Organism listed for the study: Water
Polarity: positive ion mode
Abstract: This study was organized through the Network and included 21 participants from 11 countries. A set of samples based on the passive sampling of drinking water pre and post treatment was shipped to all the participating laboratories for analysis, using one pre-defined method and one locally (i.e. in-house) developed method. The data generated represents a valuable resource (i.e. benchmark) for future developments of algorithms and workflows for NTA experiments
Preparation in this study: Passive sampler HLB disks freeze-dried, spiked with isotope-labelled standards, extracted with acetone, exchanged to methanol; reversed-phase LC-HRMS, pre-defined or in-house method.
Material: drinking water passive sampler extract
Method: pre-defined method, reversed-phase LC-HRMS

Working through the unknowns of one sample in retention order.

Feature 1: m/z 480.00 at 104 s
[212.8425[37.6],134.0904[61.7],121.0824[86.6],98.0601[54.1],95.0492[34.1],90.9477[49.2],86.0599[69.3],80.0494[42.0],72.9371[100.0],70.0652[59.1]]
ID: Likely inorganic or metal-containing ion. A better scan would help confirm this.

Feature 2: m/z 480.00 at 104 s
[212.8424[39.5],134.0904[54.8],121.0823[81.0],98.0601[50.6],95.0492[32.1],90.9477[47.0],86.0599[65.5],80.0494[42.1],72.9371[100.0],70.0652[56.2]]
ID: Likely inorganic or metal-containing ion. A better scan would help confirm this.

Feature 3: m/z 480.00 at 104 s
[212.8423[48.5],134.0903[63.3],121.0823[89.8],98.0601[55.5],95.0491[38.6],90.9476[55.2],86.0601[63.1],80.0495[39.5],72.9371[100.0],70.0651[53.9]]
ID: Likely inorganic or metal-containing ion. A better scan would help confirm this.

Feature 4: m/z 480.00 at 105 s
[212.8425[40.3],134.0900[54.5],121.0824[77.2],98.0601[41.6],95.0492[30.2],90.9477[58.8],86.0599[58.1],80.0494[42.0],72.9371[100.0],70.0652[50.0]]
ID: Likely inorganic or metal-containing ion. A better scan would help confirm this.

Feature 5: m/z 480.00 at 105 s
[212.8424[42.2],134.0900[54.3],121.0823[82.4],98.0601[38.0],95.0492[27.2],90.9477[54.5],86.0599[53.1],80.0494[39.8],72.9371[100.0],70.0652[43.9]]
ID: Low-mass fragments fit 98.0601 C5H8NO+, 95.0492 C6H7O+, 86.0599 C4H8NO+, 80.0494 C5H6N+, 70.0652 C4H8N+. Commonly read as 70.0652 (proline immonium), though other structures fit. No confident formula. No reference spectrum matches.

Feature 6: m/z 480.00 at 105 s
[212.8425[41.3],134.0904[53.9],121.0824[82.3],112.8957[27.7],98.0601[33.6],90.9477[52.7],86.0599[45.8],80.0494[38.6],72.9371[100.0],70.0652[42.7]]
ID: Low-mass fragments fit 98.0601 C5H8NO+, 86.0599 C4H8NO+, 80.0494 C5H6N+, 70.0652 C4H8N+. Commonly read as 70.0652 (proline immonium), though other structures fit. No confident formula. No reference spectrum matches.

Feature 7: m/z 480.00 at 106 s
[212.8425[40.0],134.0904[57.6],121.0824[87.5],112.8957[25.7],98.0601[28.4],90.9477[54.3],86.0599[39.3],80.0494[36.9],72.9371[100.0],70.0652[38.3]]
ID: Low-mass fragments fit 98.0601 C5H8NO+, 86.0599 C4H8NO+, 80.0494 C5H6N+, 70.0652 C4H8N+. Commonly read as 70.0652 (proline immonium), though other structures fit. No confident formula. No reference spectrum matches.

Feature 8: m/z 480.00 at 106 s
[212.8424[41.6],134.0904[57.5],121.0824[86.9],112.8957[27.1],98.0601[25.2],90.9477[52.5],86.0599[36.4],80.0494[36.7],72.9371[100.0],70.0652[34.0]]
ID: Low-mass fragments fit 98.0601 C5H8NO+, 86.0599 C4H8NO+, 80.0494 C5H6N+, 70.0652 C4H8N+. Commonly read as 70.0652 (proline immonium), though other structures fit. No confident formula. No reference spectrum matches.

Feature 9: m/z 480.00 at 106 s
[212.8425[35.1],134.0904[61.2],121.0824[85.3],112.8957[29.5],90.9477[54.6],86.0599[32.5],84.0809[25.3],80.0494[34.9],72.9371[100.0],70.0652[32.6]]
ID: Low-mass fragments fit 86.0599 C4H8NO+, 84.0809 C5H10N+, 80.0494 C5H6N+, 70.0652 C4H8N+. Commonly read as 84.0809 (lysine or pipecolate immonium), 70.0652 (proline immonium), though other structures fit. No confident formula. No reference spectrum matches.

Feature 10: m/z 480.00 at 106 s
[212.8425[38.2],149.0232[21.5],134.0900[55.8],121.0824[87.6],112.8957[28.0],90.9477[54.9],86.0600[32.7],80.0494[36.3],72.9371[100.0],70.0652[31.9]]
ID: Low-mass fragments fit 86.0600 C4H8NO+, 80.0494 C5H6N+, 70.0652 C4H8N+. Commonly read as 70.0652 (proline immonium), though other structures fit. No confident formula. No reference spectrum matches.

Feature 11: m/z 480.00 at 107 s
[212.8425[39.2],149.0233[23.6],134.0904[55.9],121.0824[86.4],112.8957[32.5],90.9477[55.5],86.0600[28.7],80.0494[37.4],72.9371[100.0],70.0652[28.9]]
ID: Low-mass fragments fit 86.0600 C4H8NO+, 80.0494 C5H6N+, 70.0652 C4H8N+. Commonly read as 70.0652 (proline immonium), though other structures fit. No confident formula. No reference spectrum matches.

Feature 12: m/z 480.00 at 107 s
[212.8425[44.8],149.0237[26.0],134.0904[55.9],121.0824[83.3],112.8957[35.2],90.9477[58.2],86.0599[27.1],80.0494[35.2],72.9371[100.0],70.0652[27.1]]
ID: Low-mass fragments fit 86.0599 C4H8NO+, 80.0494 C5H6N+, 70.0652 C4H8N+. Commonly read as 70.0652 (proline immonium), though other structures fit. No confident formula. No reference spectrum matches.

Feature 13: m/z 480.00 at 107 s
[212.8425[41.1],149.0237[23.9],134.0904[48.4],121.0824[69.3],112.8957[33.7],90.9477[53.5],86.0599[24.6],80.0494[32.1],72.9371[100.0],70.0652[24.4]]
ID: Low-mass fragments fit 86.0599 C4H8NO+, 80.0494 C5H6N+, 70.0652 C4H8N+. Commonly read as 70.0652 (proline immonium), though other structures fit. No confident formula. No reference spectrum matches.

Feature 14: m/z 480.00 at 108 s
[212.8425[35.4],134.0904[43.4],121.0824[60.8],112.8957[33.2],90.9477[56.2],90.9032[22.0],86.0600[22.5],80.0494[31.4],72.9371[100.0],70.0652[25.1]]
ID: Low-mass fragments fit 86.0600 C4H8NO+, 80.0494 C5H6N+, 70.0652 C4H8N+. Commonly read as 70.0652 (proline immonium), though other structures fit. No confident formula. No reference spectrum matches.

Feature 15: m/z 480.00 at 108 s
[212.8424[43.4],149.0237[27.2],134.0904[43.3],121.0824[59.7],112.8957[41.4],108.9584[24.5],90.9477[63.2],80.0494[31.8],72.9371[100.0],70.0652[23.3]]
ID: Low-mass fragments fit 80.0494 C5H6N+, 70.0652 C4H8N+. Commonly read as 70.0652 (proline immonium), though other structures fit. No confident formula. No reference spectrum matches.

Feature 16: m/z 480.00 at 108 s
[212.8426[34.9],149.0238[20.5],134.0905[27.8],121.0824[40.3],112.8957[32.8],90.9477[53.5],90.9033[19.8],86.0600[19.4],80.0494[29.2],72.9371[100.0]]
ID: Low-mass fragments fit 86.0600 C4H8NO+, 80.0494 C5H6N+. No confident formula. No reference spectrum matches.

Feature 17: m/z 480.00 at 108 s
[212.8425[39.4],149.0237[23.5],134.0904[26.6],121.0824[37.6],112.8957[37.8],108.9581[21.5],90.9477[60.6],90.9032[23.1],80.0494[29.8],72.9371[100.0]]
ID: Low-mass fragments fit 80.0494 C5H6N+. No confident formula. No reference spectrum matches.

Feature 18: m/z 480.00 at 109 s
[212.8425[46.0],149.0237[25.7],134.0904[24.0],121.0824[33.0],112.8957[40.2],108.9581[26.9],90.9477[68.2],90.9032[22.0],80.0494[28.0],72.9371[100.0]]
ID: Low-mass fragments fit 80.0494 C5H6N+. No confident formula. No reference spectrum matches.

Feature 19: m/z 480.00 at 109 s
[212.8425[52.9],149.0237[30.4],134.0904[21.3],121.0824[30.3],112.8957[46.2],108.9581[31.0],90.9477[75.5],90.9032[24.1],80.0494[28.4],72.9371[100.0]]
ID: Low-mass fragments fit 80.0494 C5H6N+. No confident formula. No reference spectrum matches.

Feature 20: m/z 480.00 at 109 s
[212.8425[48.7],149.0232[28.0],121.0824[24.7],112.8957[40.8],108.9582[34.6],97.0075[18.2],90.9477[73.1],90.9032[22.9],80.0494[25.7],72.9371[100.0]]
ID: Low-mass fragments fit 80.0494 C5H6N+. No confident formula. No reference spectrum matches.

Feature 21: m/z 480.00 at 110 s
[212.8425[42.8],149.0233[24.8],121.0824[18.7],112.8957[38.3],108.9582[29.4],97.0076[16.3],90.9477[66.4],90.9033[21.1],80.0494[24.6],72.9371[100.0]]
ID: Low-mass fragments fit 80.0494 C5H6N+. No confident formula. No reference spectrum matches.

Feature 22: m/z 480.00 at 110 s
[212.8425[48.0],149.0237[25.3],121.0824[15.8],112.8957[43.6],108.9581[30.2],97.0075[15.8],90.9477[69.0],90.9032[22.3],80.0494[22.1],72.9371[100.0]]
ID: Low-mass fragments fit 80.0494 C5H6N+. No confident formula. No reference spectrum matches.

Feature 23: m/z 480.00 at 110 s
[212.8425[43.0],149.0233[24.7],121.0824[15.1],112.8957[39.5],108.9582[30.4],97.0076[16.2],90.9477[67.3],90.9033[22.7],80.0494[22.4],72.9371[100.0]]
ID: Low-mass fragments fit 80.0494 C5H6N+. No confident formula. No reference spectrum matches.

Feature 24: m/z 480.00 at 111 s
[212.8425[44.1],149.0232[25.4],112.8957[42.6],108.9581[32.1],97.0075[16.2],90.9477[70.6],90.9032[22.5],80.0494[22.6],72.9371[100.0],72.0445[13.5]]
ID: Low-mass fragments fit 80.0494 C5H6N+, 72.0445 C3H6NO+. No confident formula. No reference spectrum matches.

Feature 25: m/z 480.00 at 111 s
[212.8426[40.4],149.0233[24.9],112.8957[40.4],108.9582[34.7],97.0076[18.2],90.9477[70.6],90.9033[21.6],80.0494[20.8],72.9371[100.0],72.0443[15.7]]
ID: Low-mass fragments fit 80.0494 C5H6N+, 72.0443 C3H6NO+. No confident formula. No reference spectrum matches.

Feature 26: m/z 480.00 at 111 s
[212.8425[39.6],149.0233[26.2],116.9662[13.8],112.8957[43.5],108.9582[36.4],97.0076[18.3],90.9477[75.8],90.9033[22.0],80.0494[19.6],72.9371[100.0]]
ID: Low-mass fragments fit 80.0494 C5H6N+. No confident formula. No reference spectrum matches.

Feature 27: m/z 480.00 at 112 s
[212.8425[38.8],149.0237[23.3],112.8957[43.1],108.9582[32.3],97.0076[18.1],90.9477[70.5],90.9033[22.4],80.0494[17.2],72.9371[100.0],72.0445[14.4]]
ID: Low-mass fragments fit 80.0494 C5H6N+, 72.0445 C3H6NO+. No confident formula. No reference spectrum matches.

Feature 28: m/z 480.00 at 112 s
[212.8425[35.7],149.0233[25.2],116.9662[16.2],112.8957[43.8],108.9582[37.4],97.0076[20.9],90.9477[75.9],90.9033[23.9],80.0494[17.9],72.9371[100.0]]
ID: Low-mass fragments fit 80.0494 C5H6N+. No confident formula. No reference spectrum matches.

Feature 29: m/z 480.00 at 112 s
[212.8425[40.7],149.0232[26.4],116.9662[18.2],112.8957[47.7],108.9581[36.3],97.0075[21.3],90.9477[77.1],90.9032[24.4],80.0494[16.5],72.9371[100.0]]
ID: Low-mass fragments fit 80.0494 C5H6N+. No confident formula. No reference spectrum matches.

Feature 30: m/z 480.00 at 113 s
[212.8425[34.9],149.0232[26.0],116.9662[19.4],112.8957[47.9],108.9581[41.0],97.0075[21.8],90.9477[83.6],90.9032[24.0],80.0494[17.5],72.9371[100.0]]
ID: Low-mass fragments fit 80.0494 C5H6N+. No confident formula. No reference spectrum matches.
